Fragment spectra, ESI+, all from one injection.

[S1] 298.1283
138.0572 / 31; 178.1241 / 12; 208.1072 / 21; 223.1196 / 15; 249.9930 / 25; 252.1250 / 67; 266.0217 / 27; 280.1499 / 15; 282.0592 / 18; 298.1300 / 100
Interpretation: Losses from the precursor: CH2O2 to 252.1250. Retention time: 3.6 min.

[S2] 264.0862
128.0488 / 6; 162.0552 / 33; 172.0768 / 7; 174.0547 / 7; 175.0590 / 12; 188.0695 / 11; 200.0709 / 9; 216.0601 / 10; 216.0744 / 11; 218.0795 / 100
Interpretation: Likely formula C13H13NO5 ([M+H]+, ion C13H14NO5+). Retention time: 3.6 min.

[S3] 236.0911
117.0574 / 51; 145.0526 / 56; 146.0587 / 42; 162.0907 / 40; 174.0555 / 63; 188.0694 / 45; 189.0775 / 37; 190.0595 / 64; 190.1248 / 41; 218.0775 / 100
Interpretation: Losses from the precursor: C2H2O3 to 162.0907. Tentative composition C12H14NO4+. Retention time: 3.6 min.

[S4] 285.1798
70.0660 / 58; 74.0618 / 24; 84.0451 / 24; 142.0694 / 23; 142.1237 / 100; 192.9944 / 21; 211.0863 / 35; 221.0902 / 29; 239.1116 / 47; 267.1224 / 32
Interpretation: Low-mass fragments fit 142.1237 C8H16NO+, 84.0451 C4H6NO+, 70.0660 C4H8N+. Retention time: 3.6 min.

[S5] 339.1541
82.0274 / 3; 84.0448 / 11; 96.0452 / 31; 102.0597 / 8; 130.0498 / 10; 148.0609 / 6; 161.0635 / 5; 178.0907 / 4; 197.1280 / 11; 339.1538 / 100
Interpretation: Tentative composition C16H23N2O6+. Retention time: 3.6 min.
Possible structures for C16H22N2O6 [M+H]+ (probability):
  COC(=O)C(CCC(=O)Oc1ccccn1)NC(=O)OC(C)(C)C: 13%
  Pyriferine b, C=C1CCC(OC)C(=O)C1=C(O)C1(C)NC(=O)CCC(N)C(=O)O1: 11%
  none of these: 76%

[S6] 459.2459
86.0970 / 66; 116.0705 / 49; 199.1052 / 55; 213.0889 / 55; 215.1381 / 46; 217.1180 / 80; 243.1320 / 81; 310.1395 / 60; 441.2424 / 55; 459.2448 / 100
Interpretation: Low-mass fragments fit 116.0705 C5H10NO2+, 86.0970 C5H12N+. Retention time: 3.6 min.

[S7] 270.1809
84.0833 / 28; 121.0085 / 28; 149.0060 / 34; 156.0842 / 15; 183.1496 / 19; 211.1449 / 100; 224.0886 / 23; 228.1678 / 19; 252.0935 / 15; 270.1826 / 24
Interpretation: Fragments: 211.1449 C11H19N2O2+, 183.1496 C10H19N2O+. Tentative composition C13H24N3O3+. Retention time: 3.6 min.

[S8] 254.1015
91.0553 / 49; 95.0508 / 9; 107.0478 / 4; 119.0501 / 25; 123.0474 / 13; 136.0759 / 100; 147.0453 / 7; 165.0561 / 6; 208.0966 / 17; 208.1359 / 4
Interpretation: Losses from the precursor: CH2O2 to 208.0966. [M+H]+ of C12H15NO5; best candidate, uncertain: N-Lactoyl-tyrosine (N-Lac-Tyr), CC(O)C(=O)NC(Cc1ccc(O)cc1)C(=O)O. Class: Carboxylic acids and derivatives. Retention time: 3.6 min.
Possible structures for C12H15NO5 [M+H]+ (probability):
  N-Lactoyl-tyrosine (N-Lac-Tyr), CC(O)C(=O)NC(Cc1ccc(O)cc1)C(=O)O: 65%
  none of these: 35%

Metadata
Source given for the study: vinegar
MS platform: Agilent 5977B,  TripleTOF5600
Material: commercial vinegar
Project: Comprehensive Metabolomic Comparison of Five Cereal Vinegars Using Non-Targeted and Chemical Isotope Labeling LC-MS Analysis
